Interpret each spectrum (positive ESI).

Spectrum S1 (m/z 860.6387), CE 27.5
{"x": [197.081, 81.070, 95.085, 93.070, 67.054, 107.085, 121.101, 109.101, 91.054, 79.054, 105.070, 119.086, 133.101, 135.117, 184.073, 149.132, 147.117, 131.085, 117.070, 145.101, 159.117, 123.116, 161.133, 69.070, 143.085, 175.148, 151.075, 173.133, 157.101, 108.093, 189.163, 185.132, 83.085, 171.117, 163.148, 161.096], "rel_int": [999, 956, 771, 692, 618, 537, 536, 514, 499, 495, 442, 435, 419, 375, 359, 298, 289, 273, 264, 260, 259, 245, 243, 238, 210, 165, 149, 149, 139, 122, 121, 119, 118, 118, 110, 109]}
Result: Low-mass fragments fit 171.117 C13H15+, 163.148 C12H19+, 161.133 C12H17+, 161.096 C11H13O+, 159.117 C12H15+, 157.101 C12H13+, 151.075 C9H11O2+, 149.132 C11H17+, 147.117 C11H15+, 145.101 C11H13+, 143.085 C11H11+, 135.117 C10H15+, 133.101 C10H13+, 131.085 C10H11+, 119.086 C9H11+, 117.070 C9H9+, 109.101 C8H13+, 107.085 C8H11+, 105.070 C8H9+, 95.085 C7H11+, 93.070 C7H9+, 91.054 C7H7+, 83.085 C6H11+, 81.070 C6H9+, 79.054 C6H7+, 69.070 C5H9+, 67.054 C5H7+. Often a marker: 91.054 (benzyl or tropylium); isomers are possible.

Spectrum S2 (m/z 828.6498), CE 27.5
{"x": [197.081, 95.085, 81.070, 109.101, 121.101, 93.070, 135.117, 107.085, 184.073, 149.133, 67.054, 147.117, 105.070, 123.117, 119.085, 151.075, 159.117, 175.148, 161.132, 133.101, 145.101, 69.070, 91.054, 169.086, 198.084, 83.085, 60.056, 137.132, 79.054, 131.086, 187.148, 163.148, 107.967, 59.061, 154.063, 237.112], "rel_int": [999, 339, 328, 219, 180, 158, 155, 149, 141, 134, 121, 121, 112, 106, 103, 89, 85, 83, 79, 78, 77, 71, 70, 62, 60, 56, 53, 52, 49, 46, 45, 42, 38, 38, 38, 37], "ann": ["C10H13O4+", "C7H11+", "C6H9+", "C8H13+", "", "C7H9+", "C10H15+", "C8H11+", "", "C11H17+", "C5H7+", "C11H15+", "C8H9+", "", "C9H11+", "C9H11O2+", "C12H15+", "C13H19+", "C12H17+", "C10H13+", "C11H13+", "C5H9+", "C7H7+", "C9H13O3+", "", "C6H11+", "", "C10H17+", "C6H7+", "C10H11+", "C14H19+", "C12H19+", "", "", "", ""]}
Result: Best ion formula, uncertain: C54H86NO5+.

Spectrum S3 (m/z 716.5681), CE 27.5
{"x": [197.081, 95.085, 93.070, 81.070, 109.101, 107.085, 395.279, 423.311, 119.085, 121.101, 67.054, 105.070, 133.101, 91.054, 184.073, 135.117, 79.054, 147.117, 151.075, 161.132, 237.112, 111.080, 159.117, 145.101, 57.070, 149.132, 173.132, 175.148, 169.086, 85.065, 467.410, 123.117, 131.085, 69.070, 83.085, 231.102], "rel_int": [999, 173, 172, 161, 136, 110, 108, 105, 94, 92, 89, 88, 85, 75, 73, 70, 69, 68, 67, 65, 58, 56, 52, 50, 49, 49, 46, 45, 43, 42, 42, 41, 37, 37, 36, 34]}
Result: Tentative formulas, best first: C40H78NO9+ 0.23. Low-mass fragments fit 161.132 C12H17+, 159.117 C12H15+, 151.075 C9H11O2+, 147.117 C11H15+, 145.101 C11H13+, 135.117 C10H15+, 133.101 C10H13+, 119.085 C9H11+, 111.080 C7H11O+, 109.101 C8H13+, 107.085 C8H11+, 105.070 C8H9+, 95.085 C7H11+, 93.070 C7H9+, 91.054 C7H7+, 81.070 C6H9+, 79.054 C6H7+, 67.054 C5H7+.

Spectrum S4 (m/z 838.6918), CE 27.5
{"x": [95.085, 81.070, 67.054, 91.054, 495.438, 109.101, 493.425, 71.086, 83.085, 79.054, 93.070, 131.085, 119.085, 121.101, 85.101, 107.085, 117.070, 69.070, 97.101, 105.070, 145.101, 171.117, 133.101, 313.273, 143.085, 129.070, 135.117, 163.148, 157.101, 123.117, 184.073, 159.117, 169.101, 197.132, 213.163, 211.148], "rel_int": [999, 717, 659, 527, 526, 498, 482, 449, 435, 420, 408, 406, 336, 333, 315, 315, 297, 295, 281, 280, 265, 251, 219, 215, 202, 200, 171, 165, 162, 161, 145, 141, 122, 114, 110, 105], "ann": ["C7H11+", "C6H9+", "C5H7+", "C7H7+", "", "C8H13+", "C31H57O4+", "C5H11+", "C6H11+", "C6H7+", "C7H9+", "C10H11+", "C9H11+", "", "C6H13+", "C8H11+", "C9H9+", "C5H9+", "C7H13+", "C8H9+", "C11H13+", "C13H15+", "C10H13+", "C19H37O3+", "C11H11+", "C10H9+", "C10H15+", "C12H19+", "C12H13+", "", "", "C12H15+", "C13H13+", "C15H17+", "C16H21+", "C16H19+"]}
Result: C53H92NO6+; most likely C53H88O6 as [M+NH4]+. No structure assigned.

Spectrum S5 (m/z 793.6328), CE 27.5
{"x": [197.081, 95.085, 81.070, 109.101, 121.101, 107.085, 67.054, 93.070, 135.117, 161.133, 119.085, 74.096, 149.132, 91.054, 105.070, 133.101, 123.117, 57.070, 69.070, 147.117, 151.075, 159.117, 79.054, 145.101, 163.148, 184.073, 169.086, 189.163, 59.061, 175.148, 173.133, 237.112, 71.086, 131.085, 215.179, 187.148], "rel_int": [999, 193, 171, 135, 103, 101, 92, 85, 82, 81, 74, 73, 67, 67, 62, 62, 61, 60, 59, 58, 58, 56, 55, 54, 52, 47, 44, 44, 42, 42, 39, 38, 38, 37, 33, 32], "ann": ["C10H13O4+", "C7H11+", "C6H9+", "C8H13+", "", "C8H11+", "C5H7+", "C7H9+", "C10H15+", "C12H17+", "C9H11+", "", "C11H17+", "C7H7+", "C8H9+", "C10H13+", "", "C4H9+", "C5H9+", "C11H15+", "C9H11O2+", "C12H15+", "C6H7+", "C11H13+", "C12H19+", "", "C9H13O3+", "C14H21+", "", "C13H19+", "", "", "", "", "", ""]}
Result: Best ion formula, uncertain: C49H86NaO6+.

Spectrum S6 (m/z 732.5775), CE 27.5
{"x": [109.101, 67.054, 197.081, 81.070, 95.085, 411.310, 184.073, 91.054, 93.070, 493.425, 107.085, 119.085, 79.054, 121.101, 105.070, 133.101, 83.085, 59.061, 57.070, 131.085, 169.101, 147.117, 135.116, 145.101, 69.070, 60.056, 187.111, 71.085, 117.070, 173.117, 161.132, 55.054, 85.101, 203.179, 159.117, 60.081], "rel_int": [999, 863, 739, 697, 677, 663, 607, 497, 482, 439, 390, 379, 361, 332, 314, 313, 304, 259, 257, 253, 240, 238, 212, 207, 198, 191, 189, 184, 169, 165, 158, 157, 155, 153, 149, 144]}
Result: Tentative formulas, best first: C44H78NO7+ 0.59. If right, neutral C44H77NO7, [M+H]+. Assuming C44H78NO7+: main product ions: 493.425 C31H57O4+, 411.310 C24H43O5+, 203.179 C15H23+, 197.081 C10H13O4+, 187.111 C13H15O+, 173.117 C9H17O3+, 169.101 C13H13+, 161.132 C12H17+, 159.117 C12H15+, 147.117 C11H15+, 145.101 C11H13+, 135.116 C10H15+, 133.101 C10H13+, 131.085 C10H11+, 119.085 C9H11+, 117.070 C9H9+, 109.101 C8H13+, 107.085 C8H11+, 105.070 C8H9+, 95.085 C7H11+, 93.070 C7H9+, 91.054 C7H7+, 85.101 C6H13+, 83.085 C6H11+, 81.070 C6H9+, 79.054 C6H7+, 71.085 C5H11+, 69.070 C5H9+, 67.054 C5H7+, 60.081 C3H10N+, 57.070 C4H9+, 55.054 C4H7+.

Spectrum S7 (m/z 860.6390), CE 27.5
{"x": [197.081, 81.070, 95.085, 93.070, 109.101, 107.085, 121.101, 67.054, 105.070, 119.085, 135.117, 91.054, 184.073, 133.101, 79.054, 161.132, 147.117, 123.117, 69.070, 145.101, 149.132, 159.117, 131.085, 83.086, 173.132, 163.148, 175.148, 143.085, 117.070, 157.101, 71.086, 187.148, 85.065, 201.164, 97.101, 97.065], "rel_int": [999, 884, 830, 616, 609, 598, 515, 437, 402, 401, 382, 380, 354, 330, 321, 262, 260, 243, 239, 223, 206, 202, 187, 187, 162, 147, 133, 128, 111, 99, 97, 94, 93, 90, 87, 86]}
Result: Low-mass fragments fit 173.132 C13H17+, 163.148 C12H19+, 161.132 C12H17+, 159.117 C12H15+, 149.132 C11H17+, 147.117 C11H15+, 145.101 C11H13+, 143.085 C11H11+, 135.117 C10H15+, 133.101 C10H13+, 131.085 C10H11+, 119.085 C9H11+, 117.070 C9H9+, 109.101 C8H13+, 107.085 C8H11+, 105.070 C8H9+, 97.101 C7H13+, 97.065 C6H9O+, 95.085 C7H11+, 93.070 C7H9+, 91.054 C7H7+, 85.065 C5H9O+, 83.086 C6H11+, 81.070 C6H9+, 79.054 C6H7+, 71.086 C5H11+, 69.070 C5H9+, 67.054 C5H7+. Often a marker: 91.054 (benzyl or tropylium); isomers are possible.

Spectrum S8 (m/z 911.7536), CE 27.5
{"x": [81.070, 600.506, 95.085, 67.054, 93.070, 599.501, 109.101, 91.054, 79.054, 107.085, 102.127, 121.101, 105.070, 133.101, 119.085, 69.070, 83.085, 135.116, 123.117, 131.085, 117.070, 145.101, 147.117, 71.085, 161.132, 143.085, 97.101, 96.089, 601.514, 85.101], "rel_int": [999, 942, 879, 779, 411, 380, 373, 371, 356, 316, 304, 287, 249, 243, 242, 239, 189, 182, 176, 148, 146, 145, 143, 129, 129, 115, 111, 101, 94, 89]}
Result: Low-mass fragments fit 161.132 C12H17+, 147.117 C11H15+, 145.101 C11H13+, 143.085 C11H11+, 135.116 C10H15+, 133.101 C10H13+, 131.085 C10H11+, 119.085 C9H11+, 117.070 C9H9+, 109.101 C8H13+, 107.085 C8H11+, 105.070 C8H9+, 102.127 C6H16N+, 97.101 C7H13+, 95.085 C7H11+, 93.070 C7H9+, 91.054 C7H7+, 85.101 C6H13+, 83.085 C6H11+, 81.070 C6H9+, 79.054 C6H7+, 71.085 C5H11+, 69.070 C5H9+, 67.054 C5H7+. Often a marker: 91.054 (benzyl or tropylium); isomers are possible.
